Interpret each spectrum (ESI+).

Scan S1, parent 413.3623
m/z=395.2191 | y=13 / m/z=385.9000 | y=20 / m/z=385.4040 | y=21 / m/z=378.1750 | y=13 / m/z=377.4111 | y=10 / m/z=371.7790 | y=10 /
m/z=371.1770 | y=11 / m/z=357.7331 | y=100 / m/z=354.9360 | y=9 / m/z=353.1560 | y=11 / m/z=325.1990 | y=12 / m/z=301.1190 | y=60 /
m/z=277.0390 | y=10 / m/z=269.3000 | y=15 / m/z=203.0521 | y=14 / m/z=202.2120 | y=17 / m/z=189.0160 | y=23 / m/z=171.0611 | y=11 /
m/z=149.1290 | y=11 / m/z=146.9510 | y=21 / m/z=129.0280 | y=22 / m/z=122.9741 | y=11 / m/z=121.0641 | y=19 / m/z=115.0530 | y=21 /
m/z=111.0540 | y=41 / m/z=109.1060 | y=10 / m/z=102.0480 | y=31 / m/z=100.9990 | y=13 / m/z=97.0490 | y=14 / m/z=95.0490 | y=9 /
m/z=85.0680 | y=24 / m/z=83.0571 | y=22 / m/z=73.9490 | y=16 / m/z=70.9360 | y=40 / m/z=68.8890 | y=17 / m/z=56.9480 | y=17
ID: No confident match or formula. Eluted at 36.5 min.

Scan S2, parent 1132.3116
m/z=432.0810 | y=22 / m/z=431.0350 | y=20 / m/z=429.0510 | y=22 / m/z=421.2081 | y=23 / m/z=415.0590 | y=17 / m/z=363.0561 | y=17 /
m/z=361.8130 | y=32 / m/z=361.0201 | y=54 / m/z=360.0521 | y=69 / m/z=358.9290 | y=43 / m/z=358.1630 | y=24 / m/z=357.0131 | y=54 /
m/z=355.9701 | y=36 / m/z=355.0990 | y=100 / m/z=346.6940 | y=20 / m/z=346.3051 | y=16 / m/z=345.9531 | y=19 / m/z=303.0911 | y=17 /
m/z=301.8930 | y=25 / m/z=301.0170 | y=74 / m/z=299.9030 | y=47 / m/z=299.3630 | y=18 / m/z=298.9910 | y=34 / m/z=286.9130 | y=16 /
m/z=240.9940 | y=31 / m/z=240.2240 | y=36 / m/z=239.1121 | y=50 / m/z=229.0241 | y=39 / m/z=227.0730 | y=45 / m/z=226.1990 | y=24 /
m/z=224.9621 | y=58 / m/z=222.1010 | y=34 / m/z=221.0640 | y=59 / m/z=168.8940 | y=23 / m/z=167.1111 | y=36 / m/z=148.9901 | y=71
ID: Reads as siloxane background ion. This scan alone may not settle the call. Eluted at 36.7 min.

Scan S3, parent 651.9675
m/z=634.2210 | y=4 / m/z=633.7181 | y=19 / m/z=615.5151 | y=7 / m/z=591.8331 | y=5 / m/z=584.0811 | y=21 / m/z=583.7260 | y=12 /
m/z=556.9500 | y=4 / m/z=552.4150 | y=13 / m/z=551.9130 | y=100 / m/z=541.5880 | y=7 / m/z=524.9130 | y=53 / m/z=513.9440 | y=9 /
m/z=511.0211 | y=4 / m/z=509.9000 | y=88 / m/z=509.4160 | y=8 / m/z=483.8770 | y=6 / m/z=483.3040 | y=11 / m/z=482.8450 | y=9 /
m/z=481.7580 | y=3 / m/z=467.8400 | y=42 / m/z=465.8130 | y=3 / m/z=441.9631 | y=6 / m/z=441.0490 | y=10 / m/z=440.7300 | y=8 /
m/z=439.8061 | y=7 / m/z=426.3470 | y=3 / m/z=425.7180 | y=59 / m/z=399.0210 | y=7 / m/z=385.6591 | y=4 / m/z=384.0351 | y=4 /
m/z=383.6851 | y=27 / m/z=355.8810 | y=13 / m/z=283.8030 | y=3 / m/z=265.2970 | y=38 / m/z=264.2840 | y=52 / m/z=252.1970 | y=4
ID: Reads as inorganic or metal-containing ion. Eluted at 36.5 min.

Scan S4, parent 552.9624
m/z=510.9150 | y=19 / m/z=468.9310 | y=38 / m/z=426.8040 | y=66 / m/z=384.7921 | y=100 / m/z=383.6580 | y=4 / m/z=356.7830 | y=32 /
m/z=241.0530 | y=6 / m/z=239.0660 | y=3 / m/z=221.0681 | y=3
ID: Reads as inorganic or metal-containing ion. This scan alone may not settle the call. Eluted at 36.7 min.

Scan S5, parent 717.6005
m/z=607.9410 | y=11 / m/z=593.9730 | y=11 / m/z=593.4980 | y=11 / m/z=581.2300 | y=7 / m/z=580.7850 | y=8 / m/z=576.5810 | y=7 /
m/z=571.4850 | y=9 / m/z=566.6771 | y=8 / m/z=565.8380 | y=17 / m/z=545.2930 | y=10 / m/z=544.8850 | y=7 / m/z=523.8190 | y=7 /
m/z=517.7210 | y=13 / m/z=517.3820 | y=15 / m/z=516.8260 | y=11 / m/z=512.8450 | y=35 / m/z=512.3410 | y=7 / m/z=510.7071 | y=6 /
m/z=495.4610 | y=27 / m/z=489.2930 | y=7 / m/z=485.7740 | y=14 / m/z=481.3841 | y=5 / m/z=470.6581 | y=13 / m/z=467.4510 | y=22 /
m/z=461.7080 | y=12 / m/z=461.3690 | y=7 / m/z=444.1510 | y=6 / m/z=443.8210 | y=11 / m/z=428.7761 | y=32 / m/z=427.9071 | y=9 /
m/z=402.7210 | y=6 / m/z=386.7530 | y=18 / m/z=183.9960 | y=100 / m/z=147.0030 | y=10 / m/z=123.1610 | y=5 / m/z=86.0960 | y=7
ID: Ion formula probably C43H82NaO6+. This ion alone may not settle the call. Eluted at 36.8 min.

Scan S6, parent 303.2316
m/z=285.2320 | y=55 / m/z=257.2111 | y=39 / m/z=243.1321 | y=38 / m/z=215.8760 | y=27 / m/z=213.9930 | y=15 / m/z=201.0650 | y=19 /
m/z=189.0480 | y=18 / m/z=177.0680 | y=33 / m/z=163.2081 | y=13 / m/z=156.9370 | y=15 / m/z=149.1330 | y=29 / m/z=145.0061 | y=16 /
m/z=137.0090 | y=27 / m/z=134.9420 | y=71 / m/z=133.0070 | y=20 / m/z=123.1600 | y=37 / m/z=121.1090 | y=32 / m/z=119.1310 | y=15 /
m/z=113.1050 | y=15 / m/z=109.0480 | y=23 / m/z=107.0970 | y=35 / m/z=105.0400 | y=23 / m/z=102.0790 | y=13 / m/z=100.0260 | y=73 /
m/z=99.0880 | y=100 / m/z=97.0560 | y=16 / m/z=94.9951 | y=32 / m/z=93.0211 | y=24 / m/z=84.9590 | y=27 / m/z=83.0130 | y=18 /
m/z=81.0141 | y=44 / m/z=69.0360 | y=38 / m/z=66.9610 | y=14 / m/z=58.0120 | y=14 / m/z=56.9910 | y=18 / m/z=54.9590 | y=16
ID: Peaks explained: 149.1330 C11H17+, 83.0130 C4H3O2+. Ion formula probably C20H31O2+. Some main peaks are unassigned, so the spectrum may be mixed. Eluted at 36.6 min.

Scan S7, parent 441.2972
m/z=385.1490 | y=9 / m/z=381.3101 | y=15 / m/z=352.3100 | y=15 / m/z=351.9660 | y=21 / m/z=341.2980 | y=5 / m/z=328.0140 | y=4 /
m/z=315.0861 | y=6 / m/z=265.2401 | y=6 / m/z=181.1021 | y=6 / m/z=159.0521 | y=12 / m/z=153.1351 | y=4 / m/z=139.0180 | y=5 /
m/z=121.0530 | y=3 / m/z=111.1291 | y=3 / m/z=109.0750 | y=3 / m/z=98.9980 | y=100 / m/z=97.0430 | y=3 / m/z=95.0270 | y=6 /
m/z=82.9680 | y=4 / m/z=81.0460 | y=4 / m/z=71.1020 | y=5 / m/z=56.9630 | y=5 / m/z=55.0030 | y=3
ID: Ion formula probably C26H42NaO4+. This ion alone may not settle the call. Eluted at 36.5 min.

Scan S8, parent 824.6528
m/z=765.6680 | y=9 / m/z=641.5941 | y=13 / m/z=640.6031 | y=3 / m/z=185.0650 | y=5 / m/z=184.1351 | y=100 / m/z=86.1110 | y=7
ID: Ion formula probably C48H91NO7P+. Some main peaks are unassigned, so the spectrum may be mixed. Eluted at 36.7 min.

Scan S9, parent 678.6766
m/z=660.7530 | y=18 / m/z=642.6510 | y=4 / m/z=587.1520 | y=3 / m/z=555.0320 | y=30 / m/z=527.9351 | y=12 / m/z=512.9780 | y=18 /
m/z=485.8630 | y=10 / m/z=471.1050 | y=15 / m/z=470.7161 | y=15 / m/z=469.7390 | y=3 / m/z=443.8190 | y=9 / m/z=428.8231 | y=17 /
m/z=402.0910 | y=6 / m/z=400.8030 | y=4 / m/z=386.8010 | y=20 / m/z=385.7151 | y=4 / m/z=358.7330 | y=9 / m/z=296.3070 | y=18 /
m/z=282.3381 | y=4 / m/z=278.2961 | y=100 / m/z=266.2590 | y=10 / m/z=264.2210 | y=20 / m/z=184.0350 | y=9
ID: Ion formula probably C44H88NO3+. Some main peaks are unassigned, so the spectrum may be mixed. Eluted at 36.6 min.

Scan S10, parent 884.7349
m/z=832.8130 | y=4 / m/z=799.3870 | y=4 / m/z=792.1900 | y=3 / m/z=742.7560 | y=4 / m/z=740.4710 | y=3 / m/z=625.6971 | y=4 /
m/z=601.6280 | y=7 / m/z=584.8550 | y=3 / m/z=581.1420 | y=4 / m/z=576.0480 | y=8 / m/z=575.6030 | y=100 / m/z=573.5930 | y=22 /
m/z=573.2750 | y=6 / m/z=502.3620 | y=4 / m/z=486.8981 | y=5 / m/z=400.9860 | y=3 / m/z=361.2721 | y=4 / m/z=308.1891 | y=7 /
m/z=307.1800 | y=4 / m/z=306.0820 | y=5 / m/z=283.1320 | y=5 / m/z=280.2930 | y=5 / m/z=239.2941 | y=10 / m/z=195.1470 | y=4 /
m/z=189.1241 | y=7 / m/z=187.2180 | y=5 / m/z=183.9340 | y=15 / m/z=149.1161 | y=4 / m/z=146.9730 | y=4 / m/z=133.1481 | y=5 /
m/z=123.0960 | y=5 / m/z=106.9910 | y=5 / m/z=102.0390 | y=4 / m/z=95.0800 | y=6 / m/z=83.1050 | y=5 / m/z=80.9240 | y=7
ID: Ion formula probably C55H98NO7+. This ion alone may not settle the call. Eluted at 36.7 min.

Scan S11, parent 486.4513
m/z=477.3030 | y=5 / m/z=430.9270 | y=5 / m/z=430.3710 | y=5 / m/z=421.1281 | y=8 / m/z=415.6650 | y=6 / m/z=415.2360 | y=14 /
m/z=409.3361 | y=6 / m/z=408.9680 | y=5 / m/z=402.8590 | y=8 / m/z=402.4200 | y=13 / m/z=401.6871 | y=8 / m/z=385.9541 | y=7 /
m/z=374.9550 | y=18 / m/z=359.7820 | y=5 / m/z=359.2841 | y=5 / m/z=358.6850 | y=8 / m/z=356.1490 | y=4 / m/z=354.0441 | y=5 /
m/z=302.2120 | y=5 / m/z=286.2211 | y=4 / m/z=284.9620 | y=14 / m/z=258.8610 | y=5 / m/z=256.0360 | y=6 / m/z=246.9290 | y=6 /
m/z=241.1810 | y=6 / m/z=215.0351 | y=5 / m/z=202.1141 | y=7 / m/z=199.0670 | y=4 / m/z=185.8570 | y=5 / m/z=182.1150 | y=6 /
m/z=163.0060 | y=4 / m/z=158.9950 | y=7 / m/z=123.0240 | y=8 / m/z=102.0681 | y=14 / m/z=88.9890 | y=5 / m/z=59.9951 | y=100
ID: Ion formula probably C29H60NO4+. Some main peaks are unassigned, so the spectrum may be mixed. Eluted at 36.5 min.

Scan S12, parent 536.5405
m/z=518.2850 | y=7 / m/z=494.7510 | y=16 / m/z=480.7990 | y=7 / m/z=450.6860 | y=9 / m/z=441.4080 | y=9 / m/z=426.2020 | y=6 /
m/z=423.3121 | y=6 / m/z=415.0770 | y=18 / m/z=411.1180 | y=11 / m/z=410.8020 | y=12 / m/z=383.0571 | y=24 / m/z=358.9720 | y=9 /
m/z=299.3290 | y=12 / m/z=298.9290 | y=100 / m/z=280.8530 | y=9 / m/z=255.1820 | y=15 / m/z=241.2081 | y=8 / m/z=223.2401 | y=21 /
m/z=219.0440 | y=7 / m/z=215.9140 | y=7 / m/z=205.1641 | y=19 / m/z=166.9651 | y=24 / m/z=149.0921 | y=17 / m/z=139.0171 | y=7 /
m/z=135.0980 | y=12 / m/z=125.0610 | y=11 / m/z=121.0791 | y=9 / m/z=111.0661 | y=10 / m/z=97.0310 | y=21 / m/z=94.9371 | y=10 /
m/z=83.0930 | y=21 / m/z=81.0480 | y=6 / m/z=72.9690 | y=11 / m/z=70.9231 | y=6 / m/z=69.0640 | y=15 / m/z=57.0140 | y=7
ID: Not annotated. Eluted at 36.7 min.

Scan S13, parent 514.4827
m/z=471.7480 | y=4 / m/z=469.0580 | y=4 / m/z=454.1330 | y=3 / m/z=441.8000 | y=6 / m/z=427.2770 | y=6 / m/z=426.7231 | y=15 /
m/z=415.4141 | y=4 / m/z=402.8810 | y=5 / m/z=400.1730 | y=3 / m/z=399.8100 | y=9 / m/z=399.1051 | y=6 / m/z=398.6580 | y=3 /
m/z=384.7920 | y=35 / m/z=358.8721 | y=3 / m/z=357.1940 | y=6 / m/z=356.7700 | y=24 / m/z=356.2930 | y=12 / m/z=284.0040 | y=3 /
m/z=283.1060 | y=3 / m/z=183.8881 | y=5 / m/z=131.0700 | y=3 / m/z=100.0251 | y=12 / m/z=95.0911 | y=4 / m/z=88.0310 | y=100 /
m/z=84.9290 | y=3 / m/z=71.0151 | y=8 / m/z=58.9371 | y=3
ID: Ion formula probably C31H64NO4+. Eluted at 36.6 min.

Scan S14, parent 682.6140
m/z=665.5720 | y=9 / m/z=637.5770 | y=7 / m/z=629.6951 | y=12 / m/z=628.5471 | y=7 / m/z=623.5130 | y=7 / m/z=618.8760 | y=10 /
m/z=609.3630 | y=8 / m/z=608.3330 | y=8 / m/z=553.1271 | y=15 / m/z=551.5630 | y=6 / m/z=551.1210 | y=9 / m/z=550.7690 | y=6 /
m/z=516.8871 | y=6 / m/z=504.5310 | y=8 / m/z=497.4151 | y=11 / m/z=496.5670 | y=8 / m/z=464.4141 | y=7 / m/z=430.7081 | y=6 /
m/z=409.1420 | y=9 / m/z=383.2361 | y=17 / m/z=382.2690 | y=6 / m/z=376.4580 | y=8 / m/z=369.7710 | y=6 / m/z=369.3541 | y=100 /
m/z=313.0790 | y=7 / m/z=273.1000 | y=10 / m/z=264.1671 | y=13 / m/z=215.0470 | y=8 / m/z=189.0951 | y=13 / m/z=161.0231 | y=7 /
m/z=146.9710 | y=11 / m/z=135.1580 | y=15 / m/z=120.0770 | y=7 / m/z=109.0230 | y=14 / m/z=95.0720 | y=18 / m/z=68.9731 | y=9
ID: Ion formula probably C45H80NO3+. Eluted at 36.7 min.

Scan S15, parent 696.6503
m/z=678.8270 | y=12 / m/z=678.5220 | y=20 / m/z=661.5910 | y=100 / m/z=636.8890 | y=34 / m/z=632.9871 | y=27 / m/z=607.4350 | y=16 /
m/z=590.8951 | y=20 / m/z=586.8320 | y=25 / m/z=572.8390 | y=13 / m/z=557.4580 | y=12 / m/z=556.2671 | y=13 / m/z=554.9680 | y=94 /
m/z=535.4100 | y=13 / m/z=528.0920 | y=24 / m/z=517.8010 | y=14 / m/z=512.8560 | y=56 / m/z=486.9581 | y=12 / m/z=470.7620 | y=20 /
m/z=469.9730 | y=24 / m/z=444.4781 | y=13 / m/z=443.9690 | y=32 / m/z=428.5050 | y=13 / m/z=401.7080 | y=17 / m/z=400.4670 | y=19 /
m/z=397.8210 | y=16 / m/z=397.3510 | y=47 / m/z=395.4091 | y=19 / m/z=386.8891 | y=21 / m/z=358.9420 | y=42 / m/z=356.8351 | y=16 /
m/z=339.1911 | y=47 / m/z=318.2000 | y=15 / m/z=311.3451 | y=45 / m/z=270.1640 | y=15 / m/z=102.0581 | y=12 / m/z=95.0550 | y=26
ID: Ion formula probably C43H86NO5+. Some main peaks are unassigned, so the spectrum may be mixed. Eluted at 36.6 min.

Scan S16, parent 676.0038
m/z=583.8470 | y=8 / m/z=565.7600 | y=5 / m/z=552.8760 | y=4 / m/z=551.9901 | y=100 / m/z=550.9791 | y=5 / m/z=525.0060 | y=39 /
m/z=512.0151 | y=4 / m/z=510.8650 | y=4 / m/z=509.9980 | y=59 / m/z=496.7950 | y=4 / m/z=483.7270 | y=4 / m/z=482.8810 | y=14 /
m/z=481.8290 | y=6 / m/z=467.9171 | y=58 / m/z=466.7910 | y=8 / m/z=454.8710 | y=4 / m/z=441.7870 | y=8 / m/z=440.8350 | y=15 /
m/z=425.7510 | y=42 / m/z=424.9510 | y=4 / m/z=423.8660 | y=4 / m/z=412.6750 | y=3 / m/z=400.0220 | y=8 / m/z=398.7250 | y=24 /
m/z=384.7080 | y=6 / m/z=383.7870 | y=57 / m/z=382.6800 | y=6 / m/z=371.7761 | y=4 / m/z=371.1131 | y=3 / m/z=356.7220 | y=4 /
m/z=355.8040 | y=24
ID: Reads as inorganic or metal-containing ion. Eluted at 36.6 min.

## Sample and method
Source: Homo sapiens
Instrument: Orbitrap Eclipse
Study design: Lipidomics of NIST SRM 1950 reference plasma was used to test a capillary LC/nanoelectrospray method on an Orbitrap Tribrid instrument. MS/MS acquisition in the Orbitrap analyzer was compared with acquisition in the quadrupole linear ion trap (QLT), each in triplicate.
Method: MS/MS in quadrupole linear ion trap
Material: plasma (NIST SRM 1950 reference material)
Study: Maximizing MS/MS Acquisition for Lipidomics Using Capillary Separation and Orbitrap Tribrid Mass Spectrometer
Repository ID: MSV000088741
